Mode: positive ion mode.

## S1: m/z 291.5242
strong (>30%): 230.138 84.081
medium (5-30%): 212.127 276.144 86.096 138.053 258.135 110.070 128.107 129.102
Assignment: Low-mass fragments fit 86.096 C5H12N+, 84.081 C5H10N+. Eluted at 21 s.

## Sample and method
Source: Mus musculus
Mass spectrometer: impact
Sample: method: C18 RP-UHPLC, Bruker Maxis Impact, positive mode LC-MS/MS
